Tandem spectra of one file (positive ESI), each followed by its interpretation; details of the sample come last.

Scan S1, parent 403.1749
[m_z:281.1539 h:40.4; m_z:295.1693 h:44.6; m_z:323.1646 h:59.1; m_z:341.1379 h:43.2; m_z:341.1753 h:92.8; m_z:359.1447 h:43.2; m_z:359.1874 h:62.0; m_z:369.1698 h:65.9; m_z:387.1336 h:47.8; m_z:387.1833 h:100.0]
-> Likely metal adduct ion. Retention time: 381 s.

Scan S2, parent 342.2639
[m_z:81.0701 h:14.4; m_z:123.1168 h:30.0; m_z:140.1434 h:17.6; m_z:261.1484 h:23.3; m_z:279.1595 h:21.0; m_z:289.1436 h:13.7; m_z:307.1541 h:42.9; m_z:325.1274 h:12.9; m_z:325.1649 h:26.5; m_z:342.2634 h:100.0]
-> Tentative composition C19H36NO4+. Some main peaks are unassigned, so the spectrum may be mixed. Retention time: 383 s.

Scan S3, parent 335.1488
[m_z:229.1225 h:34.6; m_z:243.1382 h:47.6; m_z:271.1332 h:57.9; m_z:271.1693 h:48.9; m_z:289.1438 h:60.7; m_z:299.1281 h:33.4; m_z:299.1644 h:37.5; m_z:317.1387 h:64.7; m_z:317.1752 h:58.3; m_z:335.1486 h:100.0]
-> Likely formula C18H22O6 ([M+H]+, ion C18H23O6+). Retention time: 383 s.
Peak assignments: m/z 335.1486 precursor; m/z 317.1387 C18H21O5+ (loss of H2O); m/z 299.1281 C18H19O4+ (loss of 2 H2O); m/z 289.1438 C17H21O4+ (loss of CH2O2); m/z 271.1332 C17H19O3+ (loss of CH2O2 + H2O); m/z 243.1382 C16H19O2+ (loss of C2H4O4); m/z 229.1225 C15H17O2+

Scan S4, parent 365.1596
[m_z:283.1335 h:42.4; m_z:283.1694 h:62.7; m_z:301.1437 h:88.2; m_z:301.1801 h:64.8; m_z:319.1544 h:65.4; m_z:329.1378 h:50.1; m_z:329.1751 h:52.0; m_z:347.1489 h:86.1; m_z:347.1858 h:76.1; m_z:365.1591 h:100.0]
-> Likely formula C19H24O7 ([M+H]+, ion C19H25O7+). Retention time: 384 s.
Peak assignments: m/z 365.1591 precursor; m/z 347.1489 C19H23O6+ (loss of H2O); m/z 329.1378 C19H21O5+ (loss of 2 H2O); m/z 319.1544 C18H23O5+ (loss of CH2O2); m/z 301.1437 C18H21O4+ (loss of CH2O2 + H2O); m/z 283.1335 C18H19O3+ (loss of CH6O4)

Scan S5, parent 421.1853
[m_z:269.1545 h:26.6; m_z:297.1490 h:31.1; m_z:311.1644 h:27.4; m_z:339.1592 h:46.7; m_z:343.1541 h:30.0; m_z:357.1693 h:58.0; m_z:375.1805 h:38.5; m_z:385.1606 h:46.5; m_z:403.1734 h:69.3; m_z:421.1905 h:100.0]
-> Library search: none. No confident formula. Neutral losses: CH2O2 to 375.1805, CH2O2 + H2O to 357.1693. Retention time: 388 s.

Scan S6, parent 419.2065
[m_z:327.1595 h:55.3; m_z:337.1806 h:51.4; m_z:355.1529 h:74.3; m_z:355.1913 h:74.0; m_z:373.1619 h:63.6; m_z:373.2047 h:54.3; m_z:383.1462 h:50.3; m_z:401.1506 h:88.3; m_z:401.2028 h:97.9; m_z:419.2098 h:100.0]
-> The ion is C23H31O7+. A better scan would help confirm this. Retention time: 388 s.
Peak assignments: m/z 419.2098 precursor; m/z 355.1913 C22H27O4+ (loss of CH2O2 + H2O); m/z 337.1806 C22H25O3+ (loss of CH6O4); m/z 327.1595 C20H23O4+ (loss of C3H8O3)

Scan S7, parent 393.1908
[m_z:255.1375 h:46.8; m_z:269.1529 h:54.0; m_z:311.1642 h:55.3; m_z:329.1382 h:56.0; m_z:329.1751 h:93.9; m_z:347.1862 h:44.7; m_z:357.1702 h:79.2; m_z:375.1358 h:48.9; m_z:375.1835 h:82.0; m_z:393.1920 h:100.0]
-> Likely formula C21H28O7 ([M+H]+, ion C21H29O7+). Retention time: 389 s.
Peak assignments: m/z 393.1920 precursor; m/z 357.1702 C21H25O5+ (loss of 2 H2O); m/z 347.1862 C20H27O5+ (loss of CH2O2); m/z 329.1751 C20H25O4+ (loss of CH2O2 + H2O); m/z 329.1382 C19H21O5+ (loss of C2H8O2); m/z 311.1642 C20H23O3+ (loss of CH6O4); m/z 269.1529 C18H21O2+; m/z 255.1375 C17H19O2+

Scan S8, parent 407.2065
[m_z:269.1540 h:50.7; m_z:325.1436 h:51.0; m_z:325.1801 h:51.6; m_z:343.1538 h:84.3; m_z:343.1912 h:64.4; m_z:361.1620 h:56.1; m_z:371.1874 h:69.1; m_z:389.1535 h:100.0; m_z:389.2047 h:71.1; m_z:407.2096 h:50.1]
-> Likely formula C22H30O7 ([M+H]+, ion C22H31O7+). Retention time: 393 s.
Peak assignments: m/z 407.2096 precursor; m/z 343.1912 C21H27O4+ (loss of CH2O2 + H2O); m/z 343.1538 C20H23O5+ (loss of C2H8O2); m/z 325.1801 C21H25O3+ (loss of CH6O4); m/z 325.1436 C20H21O4+ (loss of C2H10O3); m/z 269.1540 C18H21O2+

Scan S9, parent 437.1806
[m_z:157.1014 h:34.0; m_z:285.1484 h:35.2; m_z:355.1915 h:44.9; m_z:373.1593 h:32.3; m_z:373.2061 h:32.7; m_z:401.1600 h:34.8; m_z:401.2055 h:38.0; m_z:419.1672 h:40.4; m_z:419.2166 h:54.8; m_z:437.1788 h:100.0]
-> Tentative composition C22H29O9+. Retention time: 395 s.
Peak assignments: m/z 437.1788 precursor; m/z 401.1600 C22H25O7+ (loss of 2 H2O); m/z 285.1484 C18H21O3+; m/z 157.1014 C12H13+

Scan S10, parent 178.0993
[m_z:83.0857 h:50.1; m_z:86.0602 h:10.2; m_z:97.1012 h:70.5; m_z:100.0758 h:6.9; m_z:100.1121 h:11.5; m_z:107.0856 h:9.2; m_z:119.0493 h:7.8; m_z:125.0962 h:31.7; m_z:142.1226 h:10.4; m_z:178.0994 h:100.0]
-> Tentatively 8-chlorooctanamide, NC(=O)CCCCCCCCl (C8H16ClNO, [M+H]+). Retention time: 399 s.
Structure candidates for C8H16ClNO [M+H]+, most likely first: 64% 8-chlorooctanamide, NC(=O)CCCCCCCCl; 36% something else
Peak assignments: m/z 178.0994 precursor; m/z 142.1226 C8H16NO+ (loss of HCl); m/z 100.1121 C6H14N+ (loss of C2H3ClO); m/z 100.0758 C5H10NO+ (loss of C3H7Cl); m/z 97.1012 C7H13+ (loss of CH4ClNO); m/z 86.0602 C4H8NO+ (loss of C4H9Cl); m/z 83.0857 C6H11+ (loss of C2H6ClNO)

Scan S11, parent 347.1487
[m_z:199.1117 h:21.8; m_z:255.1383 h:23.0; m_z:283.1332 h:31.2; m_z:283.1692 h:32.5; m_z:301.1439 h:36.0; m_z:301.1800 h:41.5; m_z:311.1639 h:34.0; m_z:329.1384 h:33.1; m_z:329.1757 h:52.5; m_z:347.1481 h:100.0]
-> Likely formula C19H22O6 ([M+H]+, ion C19H23O6+). Retention time: 399 s.
Structure candidates for C19H22O6 [M+H]+, most likely first: 8% Gibberellic acid, C=C1CC23CC1(O)CCC2C12C=CC(O)C(C)(C(=O)O1)C2C3C(=O)O; 6% Ponalactone A, CC(C)C1OC(=O)C=C2C1=CC1OC(=O)C3(C)C(O)C4OC4C2(C)C13; 86% something else
Peak assignments: m/z 347.1481 precursor; m/z 329.1384 C19H21O5+ (loss of H2O); m/z 301.1439 C18H21O4+ (loss of CH2O2); m/z 283.1332 C18H19O3+ (loss of CH2O2 + H2O); m/z 255.1383 C17H19O2+ (loss of C2H4O4); m/z 199.1117 C14H15O+

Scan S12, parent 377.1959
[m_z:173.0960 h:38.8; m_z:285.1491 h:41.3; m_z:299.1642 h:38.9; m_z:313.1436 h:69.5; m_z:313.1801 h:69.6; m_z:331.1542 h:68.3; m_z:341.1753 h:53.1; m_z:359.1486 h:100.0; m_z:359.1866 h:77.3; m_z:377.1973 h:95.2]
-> Likely formula C21H28O6 ([M+H]+, ion C21H29O6+). Retention time: 404 s.
Peak assignments: m/z 377.1973 precursor; m/z 359.1866 C21H27O5+ (loss of H2O); m/z 341.1753 C21H25O4+ (loss of 2 H2O); m/z 331.1542 C19H23O5+ (loss of C2H6O); m/z 313.1801 C20H25O3+ (loss of CH2O2 + H2O); m/z 313.1436 C19H21O4+ (loss of C2H8O2); m/z 299.1642 C19H23O3+ (loss of C2H6O3); m/z 285.1491 C18H21O3+ (loss of C3H8O3); m/z 173.0960 C12H13O+

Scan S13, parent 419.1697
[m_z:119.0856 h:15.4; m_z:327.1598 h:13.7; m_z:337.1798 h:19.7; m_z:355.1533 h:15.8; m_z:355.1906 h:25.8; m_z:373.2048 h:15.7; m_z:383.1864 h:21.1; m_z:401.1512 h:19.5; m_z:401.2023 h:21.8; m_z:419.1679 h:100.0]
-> The ion is C22H27O8+. A better scan would help confirm this. Retention time: 404 s.
Peak assignments: m/z 419.1679 precursor; m/z 355.1533 C21H23O5+ (loss of CH2O2 + H2O); m/z 327.1598 C20H23O4+ (loss of C2H4O4); m/z 119.0856 C9H11+

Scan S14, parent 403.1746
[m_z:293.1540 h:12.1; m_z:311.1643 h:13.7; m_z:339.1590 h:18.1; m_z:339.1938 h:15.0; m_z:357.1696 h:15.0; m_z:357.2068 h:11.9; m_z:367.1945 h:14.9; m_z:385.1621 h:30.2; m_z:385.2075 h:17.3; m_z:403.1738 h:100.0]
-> The ion is C22H27O7+. A better scan would help confirm this. Retention time: 409 s.
Peak assignments: m/z 403.1738 precursor; m/z 357.1696 C21H25O5+ (loss of CH2O2); m/z 339.1590 C21H23O4+ (loss of CH2O2 + H2O); m/z 311.1643 C20H23O3+ (loss of C2H4O4); m/z 293.1540 C20H21O2+

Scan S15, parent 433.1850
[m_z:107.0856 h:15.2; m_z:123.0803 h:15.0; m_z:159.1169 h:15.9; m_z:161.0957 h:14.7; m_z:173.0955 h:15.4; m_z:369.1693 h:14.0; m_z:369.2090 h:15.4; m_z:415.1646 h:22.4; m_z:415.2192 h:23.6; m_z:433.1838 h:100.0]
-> Likely formula C23H28O8 ([M+H]+, ion C23H29O8+). A better scan would help confirm this. Retention time: 415 s.
Structure candidates for C23H28O8 [M+H]+, most likely first: 38% CC1(C)OC(=O)C=CC2(C)C1CC(=O)C1(C)C2CCC2(C)C(C(=O)O)OC(=O)C3OC321; 62% something else
Peak assignments: m/z 433.1838 precursor; m/z 369.1693 C22H25O5+ (loss of CH2O2 + H2O); m/z 173.0955 C12H13O+; m/z 161.0957 C11H13O+; m/z 159.1169 C12H15+; m/z 123.0803 C8H11O+; m/z 107.0856 C8H11+

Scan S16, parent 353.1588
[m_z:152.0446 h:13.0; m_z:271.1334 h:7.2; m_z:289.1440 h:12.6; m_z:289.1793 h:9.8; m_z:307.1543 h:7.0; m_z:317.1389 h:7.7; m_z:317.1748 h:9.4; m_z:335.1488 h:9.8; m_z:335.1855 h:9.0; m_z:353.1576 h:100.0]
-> Tentative composition C16H26NaO7+. Retention time: 416 s.

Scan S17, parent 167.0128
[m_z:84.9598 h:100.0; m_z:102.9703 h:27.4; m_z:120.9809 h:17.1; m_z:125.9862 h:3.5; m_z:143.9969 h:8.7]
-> Likely inorganic or metal-containing ion. Retention time: 416 s.

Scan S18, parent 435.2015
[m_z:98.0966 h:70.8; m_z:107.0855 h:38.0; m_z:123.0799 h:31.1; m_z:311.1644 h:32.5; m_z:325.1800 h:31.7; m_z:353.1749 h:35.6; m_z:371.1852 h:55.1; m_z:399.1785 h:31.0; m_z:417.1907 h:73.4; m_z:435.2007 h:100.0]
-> Likely formula C23H30O8 ([M+H]+, ion C23H31O8+). Retention time: 421 s.
Peak assignments: m/z 435.2007 precursor; m/z 417.1907 C23H29O7+ (loss of H2O); m/z 371.1852 C22H27O5+ (loss of CH2O2 + H2O); m/z 353.1749 C22H25O4+ (loss of CH6O4); m/z 325.1800 C21H25O3+; m/z 311.1644 C20H23O3+; m/z 123.0799 C8H11O+; m/z 107.0855 C8H11+

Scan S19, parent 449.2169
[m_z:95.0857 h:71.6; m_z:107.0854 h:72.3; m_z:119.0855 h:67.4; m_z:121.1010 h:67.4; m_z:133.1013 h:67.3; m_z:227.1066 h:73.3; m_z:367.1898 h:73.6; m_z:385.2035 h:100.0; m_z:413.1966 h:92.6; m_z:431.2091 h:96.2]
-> Tentative composition C24H33O8+. Retention time: 422 s.
Peak assignments: m/z 413.1966 C24H29O6+ (loss of 2 H2O); m/z 367.1898 C23H27O4+ (loss of CH6O4); m/z 227.1066 C15H15O2+; m/z 133.1013 C10H13+; m/z 121.1010 C9H13+; m/z 119.0855 C9H11+; m/z 107.0854 C8H11+; m/z 95.0857 C7H11+

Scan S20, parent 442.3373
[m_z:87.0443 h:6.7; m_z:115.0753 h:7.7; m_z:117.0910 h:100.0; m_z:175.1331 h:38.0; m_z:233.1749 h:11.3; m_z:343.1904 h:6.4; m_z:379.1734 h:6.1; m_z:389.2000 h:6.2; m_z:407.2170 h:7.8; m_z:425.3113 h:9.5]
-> [M+NH4]+ of C21H44O8, probably PPG (7), CC(O)COC(C)COC(C)COC(C)COC(C)COC(C)COC(C)CO. Retention time: 424 s.
Structure candidates for C21H44O8 [M+NH4]+, most likely first: 71% PPG (7), CC(O)COC(C)COC(C)COC(C)COC(C)COC(C)COC(C)CO; 4% CC(O)COCC(C)OCC(C)OCC(C)OCC(C)OCC(C)OCC(C)O; 25% something else
Peak assignments: m/z 425.3113 C21H45O8+ (loss of NH3); m/z 233.1749 C12H25O4+; m/z 175.1331 C9H19O3+; m/z 117.0910 C6H13O2+; m/z 115.0753 C6H11O2+; m/z 87.0443 C4H7O2+

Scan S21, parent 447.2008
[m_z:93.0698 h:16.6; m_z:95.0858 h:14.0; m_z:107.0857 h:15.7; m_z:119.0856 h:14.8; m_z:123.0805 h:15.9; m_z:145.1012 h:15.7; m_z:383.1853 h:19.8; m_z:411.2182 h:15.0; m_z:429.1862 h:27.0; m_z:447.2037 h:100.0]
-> Tentative composition C24H31O8+. Retention time: 434 s.
Peak assignments: m/z 447.2037 precursor; m/z 383.1853 C23H27O5+ (loss of CH2O2 + H2O); m/z 145.1012 C11H13+; m/z 123.0805 C8H11O+; m/z 119.0856 C9H11+; m/z 107.0857 C8H11+; m/z 95.0858 C7H11+; m/z 93.0698 C7H9+

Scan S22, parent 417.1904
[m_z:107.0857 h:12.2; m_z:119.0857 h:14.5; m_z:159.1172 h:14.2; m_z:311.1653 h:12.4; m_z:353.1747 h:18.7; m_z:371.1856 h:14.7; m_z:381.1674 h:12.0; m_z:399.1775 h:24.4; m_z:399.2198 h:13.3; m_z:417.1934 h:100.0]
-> Tentative composition C23H29O7+. Retention time: 439 s.
Peak assignments: m/z 417.1934 precursor; m/z 371.1856 C22H27O5+ (loss of CH2O2); m/z 353.1747 C22H25O4+ (loss of CH2O2 + H2O); m/z 311.1653 C20H23O3+; m/z 159.1172 C12H15+; m/z 119.0857 C9H11+; m/z 107.0857 C8H11+

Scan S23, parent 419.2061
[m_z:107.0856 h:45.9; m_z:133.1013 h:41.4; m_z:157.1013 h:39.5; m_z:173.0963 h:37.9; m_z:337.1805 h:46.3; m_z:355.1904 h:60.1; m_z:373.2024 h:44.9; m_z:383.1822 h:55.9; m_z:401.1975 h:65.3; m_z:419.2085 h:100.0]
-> Likely formula C23H30O7 ([M+H]+, ion C23H31O7+). Retention time: 443 s.
Peak assignments: m/z 419.2085 precursor; m/z 355.1904 C22H27O4+ (loss of CH2O2 + H2O); m/z 337.1805 C22H25O3+ (loss of CH6O4); m/z 173.0963 C12H13O+; m/z 157.1013 C12H13+; m/z 133.1013 C10H13+; m/z 107.0856 C8H11+

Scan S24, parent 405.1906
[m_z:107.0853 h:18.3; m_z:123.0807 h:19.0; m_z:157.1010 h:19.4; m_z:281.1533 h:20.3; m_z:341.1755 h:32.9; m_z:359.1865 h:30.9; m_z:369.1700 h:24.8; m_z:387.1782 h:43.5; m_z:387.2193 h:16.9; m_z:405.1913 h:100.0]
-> Likely formula C22H28O7 ([M+H]+, ion C22H29O7+). Retention time: 446 s.
Peak assignments: m/z 405.1913 precursor; m/z 369.1700 C22H25O5+ (loss of 2 H2O); m/z 359.1865 C21H27O5+ (loss of CH2O2); m/z 341.1755 C21H25O4+ (loss of CH2O2 + H2O); m/z 281.1533 C19H21O2+; m/z 157.1010 C12H13+; m/z 123.0807 C8H11O+; m/z 107.0853 C8H11+

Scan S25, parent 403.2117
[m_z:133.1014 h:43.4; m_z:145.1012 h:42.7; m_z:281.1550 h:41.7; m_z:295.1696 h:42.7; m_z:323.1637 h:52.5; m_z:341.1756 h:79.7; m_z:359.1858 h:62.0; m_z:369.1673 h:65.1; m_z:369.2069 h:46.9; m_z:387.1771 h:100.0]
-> The ion is C23H31O6+. Retention time: 453 s.
Peak assignments: m/z 359.1858 C21H27O5+ (loss of C2H4O); m/z 341.1756 C21H25O4+ (loss of C2H6O2); m/z 323.1637 C21H23O3+ (loss of C2H8O3); m/z 295.1696 C20H23O2+; m/z 145.1012 C11H13+; m/z 133.1014 C10H13+

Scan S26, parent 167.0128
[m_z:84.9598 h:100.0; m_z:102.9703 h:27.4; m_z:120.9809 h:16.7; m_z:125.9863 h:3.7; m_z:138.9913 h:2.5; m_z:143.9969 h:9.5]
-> Likely inorganic or metal-containing ion. Retention time: 453 s.

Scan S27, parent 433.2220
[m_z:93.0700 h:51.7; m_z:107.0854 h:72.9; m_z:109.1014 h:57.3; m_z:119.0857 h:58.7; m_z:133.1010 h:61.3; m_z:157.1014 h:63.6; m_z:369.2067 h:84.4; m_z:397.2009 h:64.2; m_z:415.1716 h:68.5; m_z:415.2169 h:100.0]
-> Likely formula C24H32O7 ([M+H]+, ion C24H33O7+). Retention time: 456 s.
Peak assignments: m/z 397.2009 C24H29O5+ (loss of 2 H2O); m/z 369.2067 C23H29O4+ (loss of CH2O2 + H2O); m/z 157.1014 C12H13+; m/z 133.1010 C10H13+; m/z 119.0857 C9H11+; m/z 109.1014 C8H13+; m/z 107.0854 C8H11+; m/z 93.0700 C7H9+

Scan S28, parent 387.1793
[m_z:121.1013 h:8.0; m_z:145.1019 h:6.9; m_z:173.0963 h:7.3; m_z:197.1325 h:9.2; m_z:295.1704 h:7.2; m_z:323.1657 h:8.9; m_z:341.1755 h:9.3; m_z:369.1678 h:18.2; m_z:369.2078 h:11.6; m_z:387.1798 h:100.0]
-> The ion is C22H27O6+. A better scan would help confirm this. Retention time: 460 s.
Peak assignments: m/z 387.1798 precursor; m/z 341.1755 C21H25O4+ (loss of CH2O2); m/z 295.1704 C20H23O2+ (loss of C2H4O4); m/z 197.1325 C15H17+; m/z 173.0963 C12H13O+; m/z 145.1019 C11H13+; m/z 121.1013 C9H13+

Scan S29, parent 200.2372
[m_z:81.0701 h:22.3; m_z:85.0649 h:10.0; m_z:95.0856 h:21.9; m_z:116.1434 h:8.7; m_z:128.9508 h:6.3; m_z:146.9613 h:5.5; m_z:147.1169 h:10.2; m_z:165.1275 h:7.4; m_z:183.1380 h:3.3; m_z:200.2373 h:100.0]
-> Tentative composition C13H30N+. Retention time: 460 s.

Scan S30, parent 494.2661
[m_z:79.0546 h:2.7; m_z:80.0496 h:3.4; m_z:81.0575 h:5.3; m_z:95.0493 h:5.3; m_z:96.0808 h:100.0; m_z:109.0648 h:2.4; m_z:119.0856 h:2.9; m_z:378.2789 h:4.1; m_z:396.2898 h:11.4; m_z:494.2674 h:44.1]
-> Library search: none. Candidate ion formulas, none certain: C26H41NO6P+, score 0.75. Top candidate: [M+H]+ of C26H40NO6P. If C26H41NO6P+: assigned ions: 396.2898 C26H38NO2+, 96.0808 C6H10N+, 95.0493 C6H7O+. Neutral losses: H3PO4 to 396.2898. Retention time: 467 s.

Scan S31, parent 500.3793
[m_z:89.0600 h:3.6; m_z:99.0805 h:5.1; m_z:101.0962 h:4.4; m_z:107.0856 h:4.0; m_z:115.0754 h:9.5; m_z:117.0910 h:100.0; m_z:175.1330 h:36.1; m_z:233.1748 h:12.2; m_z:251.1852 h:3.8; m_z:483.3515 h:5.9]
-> [M+NH4]+ of C24H50O9, probably PPG (8), CC(O)COC(C)COC(C)COC(C)COC(C)COC(C)COC(C)COC(C)CO. Retention time: 467 s.
Structure candidates for C24H50O9 [M+NH4]+, most likely first: 76% PPG (8), CC(O)COC(C)COC(C)COC(C)COC(C)COC(C)COC(C)COC(C)CO; 5% OCCCOCCCOCCCOCCCOCCCOCCCOCCCOCCCO; 4% CC(O)COC(C)COC(C)COC(C)COCC(C)OCC(C)OCC(C)OCC(C)O; 15% something else
Peak assignments: m/z 233.1748 C12H25O4+; m/z 175.1330 C9H19O3+; m/z 117.0910 C6H13O2+; m/z 115.0754 C6H11O2+; m/z 101.0962 C6H13O+; m/z 99.0805 C6H11O+

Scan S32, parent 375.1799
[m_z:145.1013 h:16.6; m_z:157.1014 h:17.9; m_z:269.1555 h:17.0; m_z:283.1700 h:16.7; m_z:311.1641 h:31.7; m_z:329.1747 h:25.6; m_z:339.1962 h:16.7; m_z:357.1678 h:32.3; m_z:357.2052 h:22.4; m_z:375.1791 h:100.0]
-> The ion is C21H27O6+. Retention time: 470 s.
Peak assignments: m/z 375.1791 precursor; m/z 329.1747 C20H25O4+ (loss of CH2O2); m/z 311.1641 C20H23O3+ (loss of CH2O2 + H2O); m/z 283.1700 C19H23O2+ (loss of C2H4O4); m/z 157.1014 C12H13+; m/z 145.1013 C11H13+

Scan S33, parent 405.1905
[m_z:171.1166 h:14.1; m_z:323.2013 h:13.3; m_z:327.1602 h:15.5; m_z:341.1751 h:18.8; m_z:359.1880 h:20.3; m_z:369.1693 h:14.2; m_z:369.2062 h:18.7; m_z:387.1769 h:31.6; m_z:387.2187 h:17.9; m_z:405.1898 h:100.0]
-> Likely formula C22H28O7 ([M+H]+, ion C22H29O7+). Retention time: 471 s.
Peak assignments: m/z 405.1898 precursor; m/z 369.1693 C22H25O5+ (loss of 2 H2O); m/z 341.1751 C21H25O4+ (loss of CH2O2 + H2O); m/z 327.1602 C20H23O4+ (loss of C2H6O3); m/z 171.1166 C13H15+

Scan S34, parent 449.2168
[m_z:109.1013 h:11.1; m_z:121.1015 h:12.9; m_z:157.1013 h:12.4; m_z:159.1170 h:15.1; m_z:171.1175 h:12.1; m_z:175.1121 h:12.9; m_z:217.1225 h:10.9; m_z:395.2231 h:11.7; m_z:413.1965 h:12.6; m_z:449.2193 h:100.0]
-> Likely formula C24H32O8 ([M+H]+, ion C24H33O8+). Retention time: 476 s.
Peak assignments: m/z 449.2193 precursor; m/z 413.1965 C24H29O6+ (loss of 2 H2O); m/z 217.1225 C14H17O2+; m/z 175.1121 C12H15O+; m/z 171.1175 C13H15+; m/z 159.1170 C12H15+; m/z 157.1013 C12H13+; m/z 121.1015 C9H13+; m/z 109.1013 C8H13+

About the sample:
Source given for the study: environmental samples
Acquired on: Q Exactive
Method: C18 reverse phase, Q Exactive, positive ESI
Extract: solid phase extraction (PPL), methanol
Material: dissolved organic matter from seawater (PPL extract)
Title: Lab ETNP 2017 and 2018
Keywords: DOM, marine metabolomes
Repository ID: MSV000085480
